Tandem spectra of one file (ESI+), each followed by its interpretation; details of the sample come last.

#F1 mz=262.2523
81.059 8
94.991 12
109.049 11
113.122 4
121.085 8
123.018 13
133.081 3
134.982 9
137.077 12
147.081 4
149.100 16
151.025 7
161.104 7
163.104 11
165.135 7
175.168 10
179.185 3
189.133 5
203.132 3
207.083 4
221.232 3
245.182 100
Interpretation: Ion formula C18H32N+; adduct and structure open. This scan alone may not settle the call. Much of the strong signal is not assigned to this ion. Retention time: 1297 s.

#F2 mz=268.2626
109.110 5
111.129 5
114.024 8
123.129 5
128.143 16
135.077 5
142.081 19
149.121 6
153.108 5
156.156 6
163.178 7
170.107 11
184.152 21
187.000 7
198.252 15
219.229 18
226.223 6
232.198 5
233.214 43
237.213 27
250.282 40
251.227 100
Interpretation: Tentative composition C17H34NO+. Retention time: 1265 s.

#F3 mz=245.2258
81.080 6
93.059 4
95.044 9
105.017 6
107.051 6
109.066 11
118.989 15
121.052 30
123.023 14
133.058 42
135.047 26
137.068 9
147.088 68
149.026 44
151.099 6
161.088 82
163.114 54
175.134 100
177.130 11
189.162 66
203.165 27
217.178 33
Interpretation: Tentative composition C18H29+. May be an in-source fragment. Much of the strong signal is not assigned to this ion. Retention time: 1296 s.

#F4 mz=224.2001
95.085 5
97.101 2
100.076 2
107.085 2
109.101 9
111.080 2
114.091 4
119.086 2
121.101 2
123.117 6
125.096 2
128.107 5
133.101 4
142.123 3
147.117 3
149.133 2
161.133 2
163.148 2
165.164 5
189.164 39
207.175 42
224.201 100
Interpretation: A weak lead: FA 14:2 amide, C14H25NO, [M+H]+. Retention time: 1289 s.
Peak formulas, by exact mass: 95.085 C7H11+ loss of C7H15NO; 107.085 C8H11+ loss of C6H15NO; 109.101 C8H13+ loss of C6H13NO; 114.091 C6H12NO+ loss of C8H14; 121.101 C9H13+ loss of C5H13NO; 123.117 C9H15+ loss of C5H11NO; 125.096 C8H13O+ loss of C6H13N; 128.107 C7H14NO+ loss of C7H12; 142.123 C8H16NO+ loss of C6H10; 147.117 C11H15+ loss of C3H11NO; 149.133 C11H17+ loss of C3H9NO; 161.133 C12H17+ loss of C2H9NO; 163.148 C12H19+ loss of C2H7NO; 165.164 C12H21+ loss of C2H5NO; 189.164 C14H21+ loss of H2O + NH3; 207.175 C14H23O+ loss of NH3; 224.201 C14H26NO+ (precursor)

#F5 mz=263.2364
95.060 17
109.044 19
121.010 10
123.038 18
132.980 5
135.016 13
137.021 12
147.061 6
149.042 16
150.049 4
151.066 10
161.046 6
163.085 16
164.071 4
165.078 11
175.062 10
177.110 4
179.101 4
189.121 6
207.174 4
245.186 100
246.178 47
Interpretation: Ion formula C18H31O+; adduct and structure open. This scan alone may not settle the call. Much of the strong signal is not assigned to this ion. Retention time: 1342 s.

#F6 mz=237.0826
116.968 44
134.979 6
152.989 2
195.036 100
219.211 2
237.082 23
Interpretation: Likely calcium adduct ion: CaC8H21O3S+. Retention time: 1331 s.

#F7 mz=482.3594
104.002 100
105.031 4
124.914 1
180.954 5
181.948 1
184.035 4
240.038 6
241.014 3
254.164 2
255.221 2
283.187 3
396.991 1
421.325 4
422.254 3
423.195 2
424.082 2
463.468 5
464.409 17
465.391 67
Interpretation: Ion formula C24H53NO6P+; adduct and structure open. Class: Glycerophospholipids. This scan alone may not settle the call. Retention time: 1261 s.

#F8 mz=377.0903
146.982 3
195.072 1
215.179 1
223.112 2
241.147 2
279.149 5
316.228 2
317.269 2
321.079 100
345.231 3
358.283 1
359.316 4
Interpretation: Likely calcium adduct ion: CaC17H21O7+. This scan alone may not settle the call. Retention time: 1254 s.

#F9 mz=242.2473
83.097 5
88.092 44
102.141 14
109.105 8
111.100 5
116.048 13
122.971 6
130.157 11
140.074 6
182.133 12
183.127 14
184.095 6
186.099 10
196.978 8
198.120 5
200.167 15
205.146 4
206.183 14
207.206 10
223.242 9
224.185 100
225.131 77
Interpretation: Tentative composition C15H32NO+. This scan alone may not settle the call. Much of the strong signal is not assigned to this ion. Retention time: 1330 s.

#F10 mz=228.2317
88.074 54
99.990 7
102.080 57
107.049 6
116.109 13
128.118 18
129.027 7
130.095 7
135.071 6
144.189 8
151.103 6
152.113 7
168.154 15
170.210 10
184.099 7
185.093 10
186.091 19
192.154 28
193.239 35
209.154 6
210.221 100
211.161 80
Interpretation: Tentative composition C14H30NO+. Much of the strong signal is not assigned to this ion. Retention time: 1296 s.

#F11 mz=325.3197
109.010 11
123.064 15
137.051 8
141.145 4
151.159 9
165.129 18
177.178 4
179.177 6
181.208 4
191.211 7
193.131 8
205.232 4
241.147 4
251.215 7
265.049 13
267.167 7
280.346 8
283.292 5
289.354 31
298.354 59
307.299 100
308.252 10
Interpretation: Ion formula C20H41N2O+; adduct and structure open. This scan alone may not settle the call. Much of the strong signal is not assigned to this ion. Retention time: 1317 s.

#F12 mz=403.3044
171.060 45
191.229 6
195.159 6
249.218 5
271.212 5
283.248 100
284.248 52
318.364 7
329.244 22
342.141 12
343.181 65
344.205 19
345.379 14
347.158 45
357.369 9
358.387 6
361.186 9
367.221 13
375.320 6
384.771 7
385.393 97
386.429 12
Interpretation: Tentative composition C22H43O6+. This scan alone may not settle the call. Much of the strong signal is not assigned to this ion. Retention time: 1324 s.

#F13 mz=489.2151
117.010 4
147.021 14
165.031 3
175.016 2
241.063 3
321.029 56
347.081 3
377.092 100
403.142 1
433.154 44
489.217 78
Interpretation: Ranked ion formulas (unconfirmed): C23H39O7P2+ (100% of fragment height); C28H35NaO4P+ (100% of fragment height). Neutral losses: C4H8 to 433.154. Retention time: 1250 s.

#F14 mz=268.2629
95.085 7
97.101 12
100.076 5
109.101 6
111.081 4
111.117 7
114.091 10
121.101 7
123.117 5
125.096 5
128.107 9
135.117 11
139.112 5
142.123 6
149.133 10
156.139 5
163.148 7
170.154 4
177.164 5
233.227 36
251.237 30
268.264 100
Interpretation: Probably FA 17:1 amide, C17H33NO, as [M+H]+. Retention time: 1327 s.
Peak formulas, by exact mass: 95.085 C7H11+ loss of C10H23NO; 97.101 C7H13+ loss of C10H21NO; 100.076 C5H10NO+ loss of C12H24; 109.101 C8H13+ loss of C9H21NO; 111.081 C7H11O+ loss of C10H23N; 111.117 C8H15+ loss of C9H19NO; 114.091 C6H12NO+ loss of C11H22; 121.101 C9H13+ loss of C8H21NO; 123.117 C9H15+ loss of C8H19NO; 125.096 C8H13O+ loss of C9H21N; 128.107 C7H14NO+ loss of C10H20; 135.117 C10H15+ loss of C7H19NO; 139.112 C9H15O+ loss of C8H19N; 142.123 C8H16NO+ loss of C9H18; 156.139 C9H18NO+ loss of C8H16; 170.154 C10H20NO+ loss of C7H14; 233.227 C17H29+ loss of H2O + NH3; 251.237 C17H31O+ loss of NH3; 268.264 C17H34NO+ (precursor)

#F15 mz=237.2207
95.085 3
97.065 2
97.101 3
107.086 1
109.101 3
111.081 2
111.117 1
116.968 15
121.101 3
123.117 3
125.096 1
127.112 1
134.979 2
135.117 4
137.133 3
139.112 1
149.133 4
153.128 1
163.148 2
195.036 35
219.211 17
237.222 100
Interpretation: Ion formula C16H29O+; adduct and structure open. Retention time: 1259 s.

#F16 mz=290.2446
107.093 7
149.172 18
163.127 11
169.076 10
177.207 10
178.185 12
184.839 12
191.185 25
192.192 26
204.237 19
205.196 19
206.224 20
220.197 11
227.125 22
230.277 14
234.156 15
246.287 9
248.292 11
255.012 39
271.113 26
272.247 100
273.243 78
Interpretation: Ion formula C17H33NNaO+; adduct and structure open. This ion alone may not settle the call. Retention time: 1335 s.

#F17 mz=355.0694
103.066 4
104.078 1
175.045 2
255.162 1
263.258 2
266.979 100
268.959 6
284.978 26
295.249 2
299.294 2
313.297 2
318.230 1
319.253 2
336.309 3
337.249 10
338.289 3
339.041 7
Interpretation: Likely siloxane background ion. This scan alone may not settle the call. Retention time: 1316 s.

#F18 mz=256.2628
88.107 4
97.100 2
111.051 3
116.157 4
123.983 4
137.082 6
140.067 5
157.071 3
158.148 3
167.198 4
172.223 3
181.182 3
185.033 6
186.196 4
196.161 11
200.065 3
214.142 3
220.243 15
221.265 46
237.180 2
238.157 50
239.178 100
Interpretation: Tentative composition C16H34NO+. Much of the strong signal is not assigned to this ion. Retention time: 1354 s.

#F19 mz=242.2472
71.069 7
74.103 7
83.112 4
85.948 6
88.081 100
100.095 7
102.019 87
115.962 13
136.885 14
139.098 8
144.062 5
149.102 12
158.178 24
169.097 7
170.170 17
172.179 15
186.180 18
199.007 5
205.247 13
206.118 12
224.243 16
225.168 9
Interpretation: No confident match or formula. Retention time: 1259 s.

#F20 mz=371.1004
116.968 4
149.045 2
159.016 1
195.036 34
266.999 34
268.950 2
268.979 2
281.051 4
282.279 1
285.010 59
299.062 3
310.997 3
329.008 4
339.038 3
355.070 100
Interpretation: Likely siloxane background ion. Retention time: 1312 s.

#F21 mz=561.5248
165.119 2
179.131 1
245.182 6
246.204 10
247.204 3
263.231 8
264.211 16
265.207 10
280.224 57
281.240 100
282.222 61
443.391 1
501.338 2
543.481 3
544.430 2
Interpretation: Tentative composition C36H67N2O2+. What was isolated is the M+2 isotope of that ion. Retention time: 1282 s.

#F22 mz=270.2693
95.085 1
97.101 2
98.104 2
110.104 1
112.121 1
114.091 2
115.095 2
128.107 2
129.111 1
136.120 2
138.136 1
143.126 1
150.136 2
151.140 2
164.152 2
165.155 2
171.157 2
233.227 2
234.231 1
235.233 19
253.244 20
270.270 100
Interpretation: Neutral losses: NH3 to 253.244, H2O + NH3 to 235.233. Retention time: 1342 s.

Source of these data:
Organism or sample type: Homo sapiens
Acquired on: LTQ Orbitrap Velos
Time: 12 hours
Treatment: mock infection
Method: lipidomics, positive mode
Material: Calu-3 2B4 cells
Dataset: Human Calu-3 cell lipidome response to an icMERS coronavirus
